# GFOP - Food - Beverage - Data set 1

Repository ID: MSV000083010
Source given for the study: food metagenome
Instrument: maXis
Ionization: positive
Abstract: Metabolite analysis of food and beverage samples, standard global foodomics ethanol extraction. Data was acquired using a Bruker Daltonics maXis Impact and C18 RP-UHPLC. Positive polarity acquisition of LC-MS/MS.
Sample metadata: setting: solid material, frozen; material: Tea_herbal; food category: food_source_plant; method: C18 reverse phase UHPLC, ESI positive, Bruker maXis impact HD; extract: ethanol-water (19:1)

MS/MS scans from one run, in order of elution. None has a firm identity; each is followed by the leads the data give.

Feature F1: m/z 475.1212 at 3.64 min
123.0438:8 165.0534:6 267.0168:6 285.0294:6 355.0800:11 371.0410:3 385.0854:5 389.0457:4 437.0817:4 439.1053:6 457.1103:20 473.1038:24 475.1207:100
Best ion formula, uncertain: C21H24NaO11+.

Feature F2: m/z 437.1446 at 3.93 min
107.0485:100[C7H7O+] 108.0511:7 139.0402:6 151.0407:6 169.0480:4[C8H9O4+] 181.0482:11[C9H9O4+] 193.0498:21[C10H9O4+] 205.0495:7[C11H9O4+] 207.0606:5 211.0598:22[C10H11O5+] 235.0595:24[C12H11O5+] 247.0619:15 259.0619:5 287.0925:12 303.0493:8[C15H11O7+] 304.0474:4 317.1009:5[C17H17O6+] 341.1010:6[C19H17O6+] 353.1041:19 354.1070:4 365.1010:9[C21H17O6+]
[M+H]+ of C21H24O10; probably Nothofagin, O=C(CCc1ccc(O)cc1)c1c(O)cc(O)c(C2OC(CO)C(O)C(O)C2O)c1O or a near isomer. Class: Linear 1,3-diarylpropanoids. Estimated probability 0.72.
Structure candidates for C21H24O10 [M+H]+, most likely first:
- 0.46 Nothofagin, O=C(CCc1ccc(O)cc1)c1c(O)cc(O)c(C2OC(CO)C(O)C(O)C2O)c1O
- 0.03 Phloridzin, O=C(CCc1ccc(O)cc1)c1c(O)cc(O)cc1OC1OC(CO)C(O)C(O)C1O
- 0.51 none of these

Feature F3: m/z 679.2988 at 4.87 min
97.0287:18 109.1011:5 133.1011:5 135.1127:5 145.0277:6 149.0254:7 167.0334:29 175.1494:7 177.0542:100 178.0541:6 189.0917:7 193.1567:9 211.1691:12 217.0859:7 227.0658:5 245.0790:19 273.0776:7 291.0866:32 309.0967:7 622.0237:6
By mass alone: 133.1011 C10H13+, 109.1011 C8H13+, 97.0287 C5H5O2+. Formula: undetermined. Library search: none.

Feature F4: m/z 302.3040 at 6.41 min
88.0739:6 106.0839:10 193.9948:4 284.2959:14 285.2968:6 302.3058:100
Ion formula C18H40NO2+; adduct and structure open.

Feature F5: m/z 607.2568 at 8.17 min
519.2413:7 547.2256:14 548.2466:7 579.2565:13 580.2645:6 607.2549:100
Tentatively COCCC(=O)N1CCC(c2cccc(C(Cc3ccccc3)c3ccc(-c4cc(Cl)ccc4-n4cnnn4)cn3)c2)CC1 or a related isomer (C35H35ClN6O2, [M+H]+).

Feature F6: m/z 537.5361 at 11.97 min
281.2955:15[C18H37N2+] 282.2800:100[C18H36NO+] 283.2846:20 299.3069:23 300.3078:4 537.5325:5[precursor]
Tentatively N-[2-(hexadecanoylamino)ethyl]hexadecanamide, CCCCCCCCCCCCCCCC(=O)NCCNC(=O)CCCCCCCCCCCCCCC or a related isomer (C34H68N2O2, [M+H]+). Class: Fatty Acyls. Estimated probability 0.68.
Structure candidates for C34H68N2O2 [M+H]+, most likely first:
- 0.68 N-[2-(hexadecanoylamino)ethyl]hexadecanamide, CCCCCCCCCCCCCCCC(=O)NCCNC(=O)CCCCCCCCCCCCCCC
- 0.32 none of these

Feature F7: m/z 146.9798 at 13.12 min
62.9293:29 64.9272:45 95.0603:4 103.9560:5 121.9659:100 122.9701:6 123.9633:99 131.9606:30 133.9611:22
Likely inorganic or metal-containing ion. Estimated probability 0.80.
